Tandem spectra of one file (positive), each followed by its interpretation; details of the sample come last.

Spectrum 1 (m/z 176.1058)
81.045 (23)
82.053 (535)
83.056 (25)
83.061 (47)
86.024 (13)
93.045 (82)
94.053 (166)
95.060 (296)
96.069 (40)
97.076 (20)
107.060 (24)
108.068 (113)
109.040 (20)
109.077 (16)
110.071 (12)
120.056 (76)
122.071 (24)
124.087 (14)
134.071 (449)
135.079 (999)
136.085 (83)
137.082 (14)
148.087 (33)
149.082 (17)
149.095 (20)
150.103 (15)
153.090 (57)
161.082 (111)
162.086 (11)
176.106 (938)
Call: Best ion formula, uncertain: C9H15NNaO+. Another ion of the same compound would help confirm this. Retention time: 9.5 min.
Annotated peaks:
  176.106: precursor
  135.079: C7H12NaO+

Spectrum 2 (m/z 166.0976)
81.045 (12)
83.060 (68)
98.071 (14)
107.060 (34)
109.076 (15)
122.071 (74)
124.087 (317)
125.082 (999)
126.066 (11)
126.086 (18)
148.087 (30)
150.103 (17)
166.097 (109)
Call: Mass differences fit C2H2O to 124.087. By mass alone: 83.060 C4H7N2+. No confident formula. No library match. Retention time: 9.5 min.

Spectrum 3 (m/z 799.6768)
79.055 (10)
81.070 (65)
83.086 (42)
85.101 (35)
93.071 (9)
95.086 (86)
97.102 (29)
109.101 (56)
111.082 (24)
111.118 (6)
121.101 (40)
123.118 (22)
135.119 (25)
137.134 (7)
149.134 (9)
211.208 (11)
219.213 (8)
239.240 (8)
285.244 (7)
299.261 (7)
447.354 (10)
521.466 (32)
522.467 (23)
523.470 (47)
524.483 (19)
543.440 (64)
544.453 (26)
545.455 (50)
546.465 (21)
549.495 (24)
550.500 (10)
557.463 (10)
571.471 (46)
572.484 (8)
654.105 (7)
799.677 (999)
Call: By mass alone: 137.134 C10H17+, 123.118 C9H15+, 121.101 C9H13+, 111.118 C8H15+, 111.082 C7H11O+, 109.101 C8H13+, 97.102 C7H13+, 95.086 C7H11+, 93.071 C7H9+, 85.101 C6H13+, 83.086 C6H11+, 81.070 C6H9+, 79.055 C6H7+. No confident formula. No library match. Retention time: 9.5 min.

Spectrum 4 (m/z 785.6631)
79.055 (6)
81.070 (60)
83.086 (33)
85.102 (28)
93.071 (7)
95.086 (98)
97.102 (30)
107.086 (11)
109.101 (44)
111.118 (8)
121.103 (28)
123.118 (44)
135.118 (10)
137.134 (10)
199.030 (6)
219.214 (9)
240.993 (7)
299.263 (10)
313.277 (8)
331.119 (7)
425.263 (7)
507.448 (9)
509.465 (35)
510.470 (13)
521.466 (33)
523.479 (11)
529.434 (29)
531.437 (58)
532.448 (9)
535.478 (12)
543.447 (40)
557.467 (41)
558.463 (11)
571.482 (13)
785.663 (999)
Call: Likely formula C48H90O6 ([M+Na]+, ion C48H90NaO6+). Class: Glycerolipids. Retention time: 9.5 min.
Annotated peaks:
  785.663: precursor
  521.466: C35H62NaO+
  135.118: C10H15+
  123.118: C9H15+
  111.118: C8H15+
  109.101: C8H13+
  107.086: C8H11+
  97.102: C7H13+
  95.086: C7H11+
  93.071: C7H9+
  85.102: C6H13+
  83.086: C6H11+
  81.070: C6H9+
  79.055: C6H7+

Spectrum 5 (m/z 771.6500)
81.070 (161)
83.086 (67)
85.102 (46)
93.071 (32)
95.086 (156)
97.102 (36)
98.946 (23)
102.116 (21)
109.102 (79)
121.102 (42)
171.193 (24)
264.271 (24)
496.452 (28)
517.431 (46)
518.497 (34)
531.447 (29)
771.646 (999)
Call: Best ion formula, uncertain: C49H87O6+. Retention time: 9.5 min.
Annotated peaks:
  771.646: precursor
  121.102: C9H13+
  109.102: C8H13+
  97.102: C7H13+
  95.086: C7H11+
  93.071: C7H9+
  85.102: C6H13+
  83.086: C6H11+
  81.070: C6H9+

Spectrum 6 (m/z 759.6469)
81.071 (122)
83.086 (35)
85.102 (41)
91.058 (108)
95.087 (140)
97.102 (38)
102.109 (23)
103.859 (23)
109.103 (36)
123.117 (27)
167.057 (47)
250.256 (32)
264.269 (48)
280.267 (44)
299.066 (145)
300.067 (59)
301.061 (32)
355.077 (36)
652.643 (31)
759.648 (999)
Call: Best ion formula, uncertain: C46H88NaO6+. Retention time: 9.5 min.

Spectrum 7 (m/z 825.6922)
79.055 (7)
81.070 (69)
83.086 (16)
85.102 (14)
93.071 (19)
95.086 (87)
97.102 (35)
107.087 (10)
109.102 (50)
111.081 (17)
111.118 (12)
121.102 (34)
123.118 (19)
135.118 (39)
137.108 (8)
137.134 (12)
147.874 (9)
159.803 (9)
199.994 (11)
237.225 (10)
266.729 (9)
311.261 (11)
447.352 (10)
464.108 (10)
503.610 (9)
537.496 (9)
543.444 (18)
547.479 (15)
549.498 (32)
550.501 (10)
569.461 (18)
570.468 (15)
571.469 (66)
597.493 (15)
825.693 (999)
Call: Best ion formula, uncertain: C51H94NaO6+. Class: Glycerolipids. Retention time: 9.6 min.
Annotated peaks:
  825.693: precursor
  549.498: C37H66NaO+
  543.444: C35H59O4+
  137.134: C10H17+
  123.118: C9H15+
  121.102: C9H13+
  111.118: C8H15+
  111.081: C7H11O+
  109.102: C8H13+
  107.087: C8H11+
  97.102: C7H13+
  95.086: C7H11+
  93.071: C7H9+
  85.102: C6H13+
  83.086: C6H11+
  81.070: C6H9+
  79.055: C6H7+

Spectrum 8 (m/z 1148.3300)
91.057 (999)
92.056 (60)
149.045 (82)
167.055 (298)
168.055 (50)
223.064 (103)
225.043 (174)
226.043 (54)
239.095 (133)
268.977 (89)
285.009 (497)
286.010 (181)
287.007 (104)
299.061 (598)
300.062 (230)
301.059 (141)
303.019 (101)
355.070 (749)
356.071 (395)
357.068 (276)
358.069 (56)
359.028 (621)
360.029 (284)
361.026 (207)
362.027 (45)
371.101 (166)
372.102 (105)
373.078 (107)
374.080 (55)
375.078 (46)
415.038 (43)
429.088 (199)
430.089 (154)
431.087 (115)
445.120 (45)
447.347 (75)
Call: Likely siloxane background ion. Retention time: 9.5 min.

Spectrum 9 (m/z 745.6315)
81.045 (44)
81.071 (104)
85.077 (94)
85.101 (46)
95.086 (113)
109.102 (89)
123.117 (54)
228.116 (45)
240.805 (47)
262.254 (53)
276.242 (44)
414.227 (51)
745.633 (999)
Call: Best ion formula, uncertain: C45H86NaO6+. Retention time: 9.5 min.
Annotated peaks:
  745.633: precursor
  123.117: C9H15+
  109.102: C8H13+
  95.086: C7H11+
  85.101: C6H13+
  81.071: C6H9+

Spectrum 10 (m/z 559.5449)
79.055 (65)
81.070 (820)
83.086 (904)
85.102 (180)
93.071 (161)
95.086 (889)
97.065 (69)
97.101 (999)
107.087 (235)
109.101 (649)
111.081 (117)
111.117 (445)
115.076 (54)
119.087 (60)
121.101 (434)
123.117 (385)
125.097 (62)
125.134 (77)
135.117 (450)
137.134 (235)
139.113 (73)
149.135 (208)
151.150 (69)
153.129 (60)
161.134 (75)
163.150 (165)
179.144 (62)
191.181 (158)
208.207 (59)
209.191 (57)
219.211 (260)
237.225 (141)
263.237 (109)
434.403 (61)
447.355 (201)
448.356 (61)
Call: Ranked ion formulas (unconfirmed): C38H71O2+ 0.67. If C38H71O2+: assigned ions: 263.237 C18H31O+, 219.211 C16H27+, 209.191 C14H25O+, 179.144 C12H19O+, 139.113 C9H15O+, 135.117 C10H15+, 125.134 C9H17+, 125.097 C8H13O+, 123.117 C9H15+, 121.101 C9H13+, 119.087 C9H11+, 115.076 C6H11O2+, 111.117 C8H15+, 111.081 C7H11O+, 109.101 C8H13+, 107.087 C8H11+, 97.101 C7H13+, 97.065 C6H9O+, 95.086 C7H11+, 93.071 C7H9+, 85.102 C6H13+, 83.086 C6H11+, 81.070 C6H9+, 79.055 C6H7+. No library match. Retention time: 9.6 min.

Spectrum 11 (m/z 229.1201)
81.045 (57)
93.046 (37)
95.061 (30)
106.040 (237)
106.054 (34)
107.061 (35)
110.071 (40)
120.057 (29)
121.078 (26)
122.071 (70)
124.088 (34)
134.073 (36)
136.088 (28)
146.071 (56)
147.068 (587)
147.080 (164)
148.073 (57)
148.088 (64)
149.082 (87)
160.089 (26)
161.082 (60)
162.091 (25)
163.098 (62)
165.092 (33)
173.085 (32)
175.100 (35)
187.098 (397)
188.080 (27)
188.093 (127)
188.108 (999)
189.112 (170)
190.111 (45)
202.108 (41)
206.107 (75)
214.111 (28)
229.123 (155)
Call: Best ion formula, uncertain: C11H13N6+. Much of the strong signal is not assigned to this ion. Retention time: 9.5 min.

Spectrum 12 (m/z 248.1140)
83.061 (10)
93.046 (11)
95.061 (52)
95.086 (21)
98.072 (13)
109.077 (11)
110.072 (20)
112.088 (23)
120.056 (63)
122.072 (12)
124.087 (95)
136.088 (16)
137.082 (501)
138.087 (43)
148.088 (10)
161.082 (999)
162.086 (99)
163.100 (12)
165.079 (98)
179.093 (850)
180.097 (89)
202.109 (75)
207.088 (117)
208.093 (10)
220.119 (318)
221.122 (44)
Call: Best ion formula, uncertain: C11H14N5O2+. Retention time: 9.5 min.
Annotated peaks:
  220.119: C10H14N5O+
  207.088: C9H11N4O2+
  202.109: C10H12N5+
  179.093: C8H11N4O+
  161.082: C8H9N4+
  137.082: C6H9N4+
  124.087: C6H10N3+
  120.056: C6H6N3+
  95.061: C5H7N2+

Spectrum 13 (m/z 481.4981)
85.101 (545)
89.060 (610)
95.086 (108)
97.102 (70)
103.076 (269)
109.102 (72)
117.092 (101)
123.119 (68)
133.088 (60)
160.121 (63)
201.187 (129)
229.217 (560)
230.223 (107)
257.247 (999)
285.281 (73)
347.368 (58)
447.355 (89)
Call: [M+H]+ of C32H64O2; a weak lead is 1-O-hexadecyl hexadecanoate, CCCCCCCCCCCCCCCCOC(=O)CCCCCCCCCCCCCCC or something close to it. Class: Fatty Acyls. Retention time: 9.6 min.
Candidates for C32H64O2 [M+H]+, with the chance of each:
  0.17 1-O-hexadecyl hexadecanoate, CCCCCCCCCCCCCCCCOC(=O)CCCCCCCCCCCCCCC
  0.07 ethyl triacontanoate, CCCCCCCCCCCCCCCCCCCCCCCCCCCCCC(=O)OCC
  0.03 decyl docosanoate, CCCCCCCCCCCCCCCCCCCCCC(=O)OCCCCCCCCCC
  0.73 other
Annotated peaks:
  285.281: C18H37O2+
  257.247: C16H33O2+
  229.217: C14H29O2+
  117.092: C6H13O2+
  109.102: C8H13+
  103.076: C5H11O2+
  97.102: C7H13+
  95.086: C7H11+
  85.101: C6H13+

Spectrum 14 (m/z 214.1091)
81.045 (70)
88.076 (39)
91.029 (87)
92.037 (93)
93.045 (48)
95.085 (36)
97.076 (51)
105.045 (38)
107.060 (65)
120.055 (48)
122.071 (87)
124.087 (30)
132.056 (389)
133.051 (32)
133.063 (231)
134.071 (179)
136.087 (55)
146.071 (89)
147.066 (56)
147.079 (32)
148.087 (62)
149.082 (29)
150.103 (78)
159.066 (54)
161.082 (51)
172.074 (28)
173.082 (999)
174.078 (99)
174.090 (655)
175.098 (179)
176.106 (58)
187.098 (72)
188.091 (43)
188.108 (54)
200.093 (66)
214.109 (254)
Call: The ion is C11H12N5+. A better scan would help confirm this. Retention time: 9.5 min.
Annotated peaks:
  214.109: precursor
  200.093: C10H10N5+
  187.098: C10H11N4+
  175.098: C9H11N4+
  174.078: C8H8N5+
  173.082: C9H9N4+
  161.082: C8H9N4+
  159.066: C8H7N4+
  148.087: C8H10N3+
  147.066: C7H7N4+
  146.071: C8H8N3+
  136.087: C7H10N3+
  134.071: C7H8N3+
  132.056: C7H6N3+
  122.071: C6H8N3+
  120.055: C6H6N3+
  107.060: C6H7N2+
  97.076: C5H9N2+
  93.045: C5H5N2+
  91.029: C5H3N2+
  81.045: C4H5N2+

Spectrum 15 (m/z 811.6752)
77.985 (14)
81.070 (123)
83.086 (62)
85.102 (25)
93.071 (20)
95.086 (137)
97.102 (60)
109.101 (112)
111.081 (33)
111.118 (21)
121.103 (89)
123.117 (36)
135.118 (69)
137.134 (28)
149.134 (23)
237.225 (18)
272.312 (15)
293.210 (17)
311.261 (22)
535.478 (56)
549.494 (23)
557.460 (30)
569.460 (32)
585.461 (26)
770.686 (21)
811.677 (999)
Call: Best ion formula, uncertain: C50H92NaO6+. Retention time: 9.5 min.
Annotated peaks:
  811.677: precursor
  557.460: C36H61O4+
  137.134: C10H17+
  123.117: C9H15+
  121.103: C9H13+
  111.118: C8H15+
  111.081: C7H11O+
  109.101: C8H13+
  97.102: C7H13+
  95.086: C7H11+
  93.071: C7H9+
  85.102: C6H13+
  83.086: C6H11+
  81.070: C6H9+

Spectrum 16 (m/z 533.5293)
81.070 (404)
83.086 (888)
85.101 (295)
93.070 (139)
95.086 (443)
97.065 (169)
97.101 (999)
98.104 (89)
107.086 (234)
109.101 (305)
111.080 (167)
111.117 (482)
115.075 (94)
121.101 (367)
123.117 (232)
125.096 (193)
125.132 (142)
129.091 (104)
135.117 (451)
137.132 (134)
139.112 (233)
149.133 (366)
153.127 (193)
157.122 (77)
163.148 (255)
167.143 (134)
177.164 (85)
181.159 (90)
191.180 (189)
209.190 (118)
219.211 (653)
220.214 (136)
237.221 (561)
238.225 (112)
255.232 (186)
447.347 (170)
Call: Likely formula C36H68O2 ([M+H]+, ion C36H69O2+). Class: Fatty Acyls. Retention time: 9.5 min.
Candidates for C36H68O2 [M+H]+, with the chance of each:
  0.44 [(Z)-icos-8-enyl] (Z)-hexadec-6-enoate, CCCCCCCCCC=CCCCCC(=O)OCCCCCCCC=CCCCCCCCCCCC
  0.56 other
Annotated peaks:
  255.232: C16H31O2+
  237.221: C16H29O+
  219.211: C16H27+
  209.190: C14H25O+
  191.180: C14H23+
  181.159: C12H21O+
  177.164: C13H21+
  167.143: C11H19O+
  163.148: C12H19+
  157.122: C9H17O2+
  153.127: C10H17O+
  149.133: C11H17+
  139.112: C9H15O+
  137.132: C10H17+
  135.117: C10H15+
  129.091: C7H13O2+
  125.132: C9H17+
  125.096: C8H13O+
  123.117: C9H15+
  121.101: C9H13+
  115.075: C6H11O2+
  111.117: C8H15+
  111.080: C7H11O+
  109.101: C8H13+
  107.086: C8H11+
  97.101: C7H13+
  97.065: C6H9O+
  95.086: C7H11+
  93.070: C7H9+
  85.101: C6H13+
  83.086: C6H11+
  81.070: C6H9+

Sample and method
Mass spectrometer: Q Exactive
Preparation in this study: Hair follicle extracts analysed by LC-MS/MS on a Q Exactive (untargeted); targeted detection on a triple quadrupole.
Run type: standard
Dataset: hair follicles propimycin detection
Keywords: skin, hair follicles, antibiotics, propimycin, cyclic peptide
